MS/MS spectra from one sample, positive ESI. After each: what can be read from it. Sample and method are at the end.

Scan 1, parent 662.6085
309.279 (100) C20H37O2+
310.281 (23)
311.294 (96) C20H39O2+
312.299 (17)
662.604 (5) C42H80NO4+ (precursor)
Call: [M]+ of C42H80NO4; a weak lead is dimethyl-bis[2-[(Z)-octadec-9-enoyl]oxyethyl]azanium, CCCCCCCCC=CCCCCCCCC(=O)OCC[N+](C)(C)CCOC(=O)CCCCCCCC=CCCCCCCCC or something close to it. Estimated probability 0.66. Retention time: 9.7 min.
Ranked candidates for C42H80NO4 [M]+: dimethyl-bis[2-[(Z)-octadec-9-enoyl]oxyethyl]azanium, CCCCCCCCC=CCCCCCCCC(=O)OCC[N+](C)(C)CCOC(=O)CCCCCCCC=CCCCCCCCC: 0.66; something else: 0.34

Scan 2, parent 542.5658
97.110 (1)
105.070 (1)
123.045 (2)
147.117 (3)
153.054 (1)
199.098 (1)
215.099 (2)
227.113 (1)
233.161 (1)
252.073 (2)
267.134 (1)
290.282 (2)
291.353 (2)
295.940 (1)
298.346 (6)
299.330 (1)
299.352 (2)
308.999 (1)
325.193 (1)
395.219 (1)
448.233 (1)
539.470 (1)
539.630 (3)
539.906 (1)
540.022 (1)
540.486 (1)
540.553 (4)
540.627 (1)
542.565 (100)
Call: Best ion formula, uncertain: C38H72N+. Retention time: 9.6 min.

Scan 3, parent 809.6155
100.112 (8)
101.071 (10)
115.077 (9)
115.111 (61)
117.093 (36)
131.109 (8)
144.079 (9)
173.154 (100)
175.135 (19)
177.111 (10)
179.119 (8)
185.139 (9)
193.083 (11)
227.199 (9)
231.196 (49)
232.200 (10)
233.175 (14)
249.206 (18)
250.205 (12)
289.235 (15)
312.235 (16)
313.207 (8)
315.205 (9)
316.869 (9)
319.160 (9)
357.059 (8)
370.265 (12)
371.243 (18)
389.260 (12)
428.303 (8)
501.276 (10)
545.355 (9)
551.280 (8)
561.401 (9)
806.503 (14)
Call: By mass alone: 173.154 C10H21O2+, 101.071 C4H9N2O+, 100.112 C6H14N+. No formula scored well. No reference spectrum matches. Retention time: 9.6 min.

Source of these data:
Species: Homo sapiens
Mass spectrometer: maXis
Side: Right
Extract: methanol 100%
Clinical group: transplant recipients, chronic illness
Material: hand skin swab
Treatment: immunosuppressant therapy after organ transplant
Method: reverse phase C18, ESI positive, maXis Impact HD
Time: lab visit
Project: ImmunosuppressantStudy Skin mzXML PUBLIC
